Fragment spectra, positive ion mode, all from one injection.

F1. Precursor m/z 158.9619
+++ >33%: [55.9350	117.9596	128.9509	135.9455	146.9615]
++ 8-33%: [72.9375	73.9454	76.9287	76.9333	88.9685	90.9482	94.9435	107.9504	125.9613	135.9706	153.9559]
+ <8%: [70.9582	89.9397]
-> Reads as inorganic or metal-containing ion. RT = 5.7 min

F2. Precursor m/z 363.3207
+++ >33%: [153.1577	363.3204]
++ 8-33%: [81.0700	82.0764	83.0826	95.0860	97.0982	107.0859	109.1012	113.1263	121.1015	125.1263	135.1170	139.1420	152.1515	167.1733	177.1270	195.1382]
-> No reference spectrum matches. No formula scored well. RT = 5.8 min

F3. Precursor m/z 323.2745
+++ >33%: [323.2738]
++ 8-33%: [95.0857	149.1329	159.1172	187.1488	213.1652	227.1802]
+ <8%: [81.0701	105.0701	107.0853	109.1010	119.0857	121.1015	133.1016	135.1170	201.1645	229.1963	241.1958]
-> Best ion formula, uncertain: C24H35+. RT = 5.8 min.
Peak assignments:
  81.0701: C6H9+
  95.0857: C7H11+
  105.0701: C8H9+
  107.0853: C8H11+
  109.1010: C8H13+
  119.0857: C9H11+
  121.1015: C9H13+
  133.1016: C10H13+
  135.1170: C10H15+
  149.1329: C11H17+
  159.1172: C12H15+
  187.1488: C14H19+
  201.1645: C15H21+
  227.1802: C17H23+
  229.1963: C17H25+
  241.1958: C18H25+
  323.2738: C24H35+ (precursor)

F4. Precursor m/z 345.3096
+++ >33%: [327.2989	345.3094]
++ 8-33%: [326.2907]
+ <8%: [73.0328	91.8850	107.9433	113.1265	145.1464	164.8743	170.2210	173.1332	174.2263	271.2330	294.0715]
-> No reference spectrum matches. No formula scored well. Losses from the precursor: H2O to 327.2989. RT = 5.8 min

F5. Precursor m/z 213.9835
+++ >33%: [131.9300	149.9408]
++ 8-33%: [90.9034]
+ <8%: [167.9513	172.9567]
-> Reads as inorganic or metal-containing ion. RT = 5.9 min

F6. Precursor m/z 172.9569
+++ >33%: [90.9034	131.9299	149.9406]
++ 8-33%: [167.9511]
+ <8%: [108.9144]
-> Reads as inorganic or metal-containing ion. RT = 6.0 min

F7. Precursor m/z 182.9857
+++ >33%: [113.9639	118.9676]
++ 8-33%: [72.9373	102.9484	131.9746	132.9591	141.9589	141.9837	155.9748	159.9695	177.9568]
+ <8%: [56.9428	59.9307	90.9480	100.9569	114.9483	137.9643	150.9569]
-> Reads as inorganic or metal-containing ion. RT = 6.0 min

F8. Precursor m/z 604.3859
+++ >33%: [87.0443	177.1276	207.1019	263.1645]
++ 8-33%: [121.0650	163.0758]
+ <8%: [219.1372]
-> [M+NH4]+ of C34H50O8, probably Cc1cc(CCC(=O)OCCOCCOCCOC(=O)CCc2cc(C)c(O)c(C(C)(C)C)c2)cc(C(C)(C)C)c1O. RT = 6.1 min.
Peak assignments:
  87.0443: C4H7O2+
  121.0650: C8H9O+
  163.0758: C10H11O2+
  177.1276: C12H17O+ (*Cc1cc(C)c(O)c(C(C)(C)C)c1)
  207.1019: C12H15O3+
  263.1645: C16H23O3+ (*CCOC(=O)CCc1cc(C)c(O)c(C(C)(C)C)c1)
Chance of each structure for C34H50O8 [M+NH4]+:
  Cc1cc(CCC(=O)OCCOCCOCCOC(=O)CCc2cc(C)c(O)c(C(C)(C)C)c2)cc(C(C)(C)C)c1O 85%
  not listed 15%

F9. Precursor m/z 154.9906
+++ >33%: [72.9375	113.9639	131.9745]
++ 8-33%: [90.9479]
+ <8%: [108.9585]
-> Reads as inorganic or metal-containing ion. RT = 6.2 min

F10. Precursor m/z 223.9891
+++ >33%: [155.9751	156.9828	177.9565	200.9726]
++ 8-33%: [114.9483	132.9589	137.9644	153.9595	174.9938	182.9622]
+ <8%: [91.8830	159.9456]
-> Reads as inorganic or metal-containing ion. RT = 6.2 min

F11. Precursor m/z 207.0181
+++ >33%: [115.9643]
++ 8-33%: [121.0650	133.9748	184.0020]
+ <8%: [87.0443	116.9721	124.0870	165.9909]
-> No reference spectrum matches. No formula scored well. RT = 6.2 min

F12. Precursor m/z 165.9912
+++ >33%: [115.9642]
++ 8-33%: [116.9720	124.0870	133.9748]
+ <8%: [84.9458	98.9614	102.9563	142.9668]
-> Reads as inorganic or metal-containing ion. RT = 6.3 min

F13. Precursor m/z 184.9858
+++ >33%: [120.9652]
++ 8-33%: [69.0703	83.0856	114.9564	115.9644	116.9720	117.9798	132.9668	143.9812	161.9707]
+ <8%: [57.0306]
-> Reads as inorganic or metal-containing ion. RT = 6.5 min

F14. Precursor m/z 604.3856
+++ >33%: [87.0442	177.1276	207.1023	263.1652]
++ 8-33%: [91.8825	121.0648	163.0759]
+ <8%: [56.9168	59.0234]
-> [M+NH4]+ of C34H50O8, probably Cc1cc(CCC(=O)OCCOCCOCCOC(=O)CCc2cc(C)c(O)c(C(C)(C)C)c2)cc(C(C)(C)C)c1O. RT = 6.6 min.
Peak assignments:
  87.0442: C4H7O2+
  121.0648: C8H9O+
  163.0759: C10H11O2+
  177.1276: C12H17O+ (*Cc1cc(C)c(O)c(C(C)(C)C)c1)
  207.1023: C12H15O3+
  263.1652: C16H23O3+ (*CCOC(=O)CCc1cc(C)c(O)c(C(C)(C)C)c1)
Chance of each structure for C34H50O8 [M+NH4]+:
  Cc1cc(CCC(=O)OCCOCCOCCOC(=O)CCc2cc(C)c(O)c(C(C)(C)C)c2)cc(C(C)(C)C)c1O 84%
  not listed 16%

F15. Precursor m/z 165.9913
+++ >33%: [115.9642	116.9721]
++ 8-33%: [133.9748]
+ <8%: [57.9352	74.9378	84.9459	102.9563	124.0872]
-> Reads as inorganic or metal-containing ion. RT = 6.8 min

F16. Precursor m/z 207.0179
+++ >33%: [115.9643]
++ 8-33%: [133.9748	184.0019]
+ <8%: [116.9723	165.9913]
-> Reads as inorganic or metal-containing ion. RT = 7.0 min

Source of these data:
MS platform: Q Exactive
Study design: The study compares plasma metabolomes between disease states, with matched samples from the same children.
Sample: run type: pooled QC; method: C18 reverse phase, positive mode, Q Exactive
Data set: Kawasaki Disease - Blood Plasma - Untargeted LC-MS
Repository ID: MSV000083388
